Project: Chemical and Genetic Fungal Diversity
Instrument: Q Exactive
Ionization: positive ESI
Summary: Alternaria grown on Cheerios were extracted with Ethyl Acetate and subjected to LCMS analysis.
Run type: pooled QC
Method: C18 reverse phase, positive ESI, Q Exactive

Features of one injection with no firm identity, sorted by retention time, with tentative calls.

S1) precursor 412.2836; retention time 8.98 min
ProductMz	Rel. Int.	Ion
214.1068	100.0
182.1171	69.4	C10H16NO2+
412.2831	49.8	precursor
394.2728	22.2	C26H36NO2+
170.1171	16.7	C9H16NO2+
213.1632	12.9	C16H21+
225.1633	10.5	C17H21+
196.0963	10.3	C10H14NO3+
143.0852	9.9	C11H11+
231.1737	8.9	C16H23O+
69.0698	8.8	C5H9+
196.1328	8.0	C11H18NO2+
217.1945	7.8	C16H25+
384.2889	7.6	C25H38NO2+
Annotation: The ion is C26H38NO3+. Class: Prenol lipids. Estimated probability 0.99.

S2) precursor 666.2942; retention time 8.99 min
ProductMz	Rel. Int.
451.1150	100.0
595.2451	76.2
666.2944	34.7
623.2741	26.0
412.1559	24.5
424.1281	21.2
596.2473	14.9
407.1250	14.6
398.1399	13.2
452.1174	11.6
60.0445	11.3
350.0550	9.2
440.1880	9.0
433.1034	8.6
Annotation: By mass alone: 60.0445 C2H6NO+.

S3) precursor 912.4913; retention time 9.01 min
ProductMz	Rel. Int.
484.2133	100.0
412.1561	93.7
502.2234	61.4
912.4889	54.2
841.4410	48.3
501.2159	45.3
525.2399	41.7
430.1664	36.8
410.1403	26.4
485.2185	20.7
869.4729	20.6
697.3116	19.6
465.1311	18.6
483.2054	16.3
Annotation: Unassigned.

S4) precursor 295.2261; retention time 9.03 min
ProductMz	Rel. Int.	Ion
259.0952	100.0
277.2154	99.6	C18H29O2+
241.0855	78.5
277.1060	49.7
81.0697	41.4	C6H9+
151.1114	41.2	C10H15O+
217.0856	39.6
147.1164	38.0	C11H15+
93.0697	33.8	C7H9+
95.0853	32.3	C7H11+
203.1066	31.0
67.0542	30.2	C5H7+
71.0854	30.0	C5H11+
129.0542	29.5	C6H9O3+
Annotation: Likely formula C18H30O3 ([M+H]+, ion C18H31O3+). Estimated probability 0.77.

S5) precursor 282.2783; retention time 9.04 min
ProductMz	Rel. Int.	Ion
282.2783	100.0	precursor
242.0756	37.5
69.0698	30.4	C5H9+
97.1009	29.3	C7H13+
83.0853	27.5	C6H11+
95.0853	19.9	C7H11+
57.0701	17.3	C4H9+
135.1165	15.2	C10H15+
71.0854	14.3	C5H11+
81.0698	14.2	C6H9+
247.2419	13.6	C18H31+
121.1010	11.8	C9H13+
111.1167	11.3	C8H15+
109.1010	11.1	C8H13+
Annotation: The ion is C18H36NO+. Class: Fatty Acyls. Estimated probability 0.99.

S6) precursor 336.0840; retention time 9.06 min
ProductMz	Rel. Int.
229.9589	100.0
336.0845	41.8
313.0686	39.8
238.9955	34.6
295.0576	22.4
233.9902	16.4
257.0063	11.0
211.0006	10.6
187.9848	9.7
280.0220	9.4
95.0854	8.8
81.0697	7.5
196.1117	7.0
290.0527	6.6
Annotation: By mass alone: 95.0854 C7H11+, 81.0697 C6H9+.

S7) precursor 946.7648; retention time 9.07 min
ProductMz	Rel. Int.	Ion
81.0697	100.0	C6H9+
67.0542	84.9	C5H7+
95.0853	78.7	C7H11+
599.5015	77.1	C39H67O4+
109.1010	72.0	C8H13+
531.4030	56.5	C33H55O5+
491.3713	54.2	C30H51O5+
93.0697	42.6	C7H9+
613.4802	39.8	C39H65O5+
107.0853	34.6	C8H11+
121.1009	31.0	C9H13+
277.2153	30.5	C18H29O2+
83.0853	28.6	C6H11+
69.0698	28.3	C5H9+
Annotation: Tentative composition C57H104NO9+.

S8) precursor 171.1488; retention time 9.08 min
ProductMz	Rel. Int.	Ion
171.1487	100.0	precursor
89.0707	68.7	C3H9N2O+
72.0443	41.9	C3H6NO+
83.0853	11.4	C6H11+
100.1119	10.8	C6H14N+
130.0496	8.6
84.0442	6.0	C4H6NO+
125.0595	4.0
153.0908	3.6
55.0544	3.5	C4H7+
111.0437	3.5
57.0700	2.4
109.1012	2.3
69.9401	2.0
Annotation: Tentatively 3-Cyclohexyl-1,1-dimethylurea, CN(C)C(=O)NC1CCCCC1 (C9H18N2O, [M+H]+). Estimated probability 0.63.
Structure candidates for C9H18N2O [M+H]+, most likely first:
3-Cyclohexyl-1,1-dimethylurea, CN(C)C(=O)NC1CCCCC1: 0.63
something else: 0.37
